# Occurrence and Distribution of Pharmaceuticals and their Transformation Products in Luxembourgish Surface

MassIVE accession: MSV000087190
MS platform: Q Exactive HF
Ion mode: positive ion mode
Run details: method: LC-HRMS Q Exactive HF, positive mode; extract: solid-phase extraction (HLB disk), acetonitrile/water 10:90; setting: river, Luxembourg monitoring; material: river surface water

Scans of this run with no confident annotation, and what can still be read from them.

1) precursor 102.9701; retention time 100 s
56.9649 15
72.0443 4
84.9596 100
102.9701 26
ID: Reads as inorganic or metal-containing ion. This scan alone may not settle the call. (p = 0.78)

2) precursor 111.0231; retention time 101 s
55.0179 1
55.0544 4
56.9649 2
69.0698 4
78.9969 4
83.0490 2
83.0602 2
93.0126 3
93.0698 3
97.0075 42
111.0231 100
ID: Not annotated.

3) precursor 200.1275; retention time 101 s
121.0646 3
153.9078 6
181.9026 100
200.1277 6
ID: Ion formula probably C10H18NO3+. Much of the strong signal is not assigned to this ion.

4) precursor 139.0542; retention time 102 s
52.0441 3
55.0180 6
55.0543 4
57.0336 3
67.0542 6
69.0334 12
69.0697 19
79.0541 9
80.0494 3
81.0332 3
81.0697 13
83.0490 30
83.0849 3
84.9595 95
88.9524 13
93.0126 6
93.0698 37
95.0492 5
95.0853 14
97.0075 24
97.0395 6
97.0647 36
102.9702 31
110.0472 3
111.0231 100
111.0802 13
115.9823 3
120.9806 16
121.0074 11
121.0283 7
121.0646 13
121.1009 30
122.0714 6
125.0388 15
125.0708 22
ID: Mass differences fit C2H4 to 111.0231, C3H6 to 97.0075.

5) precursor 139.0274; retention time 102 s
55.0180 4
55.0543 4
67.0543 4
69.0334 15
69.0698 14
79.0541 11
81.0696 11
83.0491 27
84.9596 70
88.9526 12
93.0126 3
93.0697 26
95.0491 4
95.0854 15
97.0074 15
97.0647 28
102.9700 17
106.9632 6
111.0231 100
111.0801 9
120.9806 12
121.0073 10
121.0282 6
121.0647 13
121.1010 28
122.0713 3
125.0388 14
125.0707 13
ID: Reads as inorganic or metal-containing ion. This scan alone may not settle the call. (p = 0.78)

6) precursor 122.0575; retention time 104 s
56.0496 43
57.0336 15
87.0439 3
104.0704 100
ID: Ion formula probably C7H8NO+.

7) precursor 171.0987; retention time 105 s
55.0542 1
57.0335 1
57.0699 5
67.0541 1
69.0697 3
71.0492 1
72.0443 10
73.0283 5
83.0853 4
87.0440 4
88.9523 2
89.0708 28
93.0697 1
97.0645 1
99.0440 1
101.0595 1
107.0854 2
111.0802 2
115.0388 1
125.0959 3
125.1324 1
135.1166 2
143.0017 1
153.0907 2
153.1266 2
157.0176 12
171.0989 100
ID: Fragments with one fitting formula: 57.0699 C4H9+.

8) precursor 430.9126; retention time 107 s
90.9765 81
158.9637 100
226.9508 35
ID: Reads as salt cluster ion (C6H6O12Na7+). (p = 0.84)

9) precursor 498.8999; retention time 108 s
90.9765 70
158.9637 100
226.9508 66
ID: Reads as salt cluster ion (C7H3O10F6Na6+). (p = 0.96)

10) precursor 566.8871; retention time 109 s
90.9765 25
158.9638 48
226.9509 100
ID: Reads as inorganic or metal-containing ion. (p = 0.80)

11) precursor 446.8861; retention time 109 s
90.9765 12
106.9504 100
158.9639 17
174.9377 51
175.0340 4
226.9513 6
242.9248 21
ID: Reads as inorganic or metal-containing ion. (p = 0.80)

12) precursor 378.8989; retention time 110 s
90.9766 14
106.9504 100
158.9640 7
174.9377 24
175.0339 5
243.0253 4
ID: Reads as inorganic or metal-containing ion. (p = 0.80)

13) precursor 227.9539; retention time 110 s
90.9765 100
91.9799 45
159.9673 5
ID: Reads as inorganic or metal-containing ion. (p = 0.80)

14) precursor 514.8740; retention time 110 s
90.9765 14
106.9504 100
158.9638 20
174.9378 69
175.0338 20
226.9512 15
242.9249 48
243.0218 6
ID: Reads as inorganic or metal-containing ion. (p = 0.80)

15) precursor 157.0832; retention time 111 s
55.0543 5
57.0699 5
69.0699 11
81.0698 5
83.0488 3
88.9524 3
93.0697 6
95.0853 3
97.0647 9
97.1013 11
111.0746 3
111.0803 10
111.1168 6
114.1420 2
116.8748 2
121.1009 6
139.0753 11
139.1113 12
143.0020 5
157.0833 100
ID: C6H14NaO3+; most likely C6H14O3 as [M+Na]+. No structure assigned.
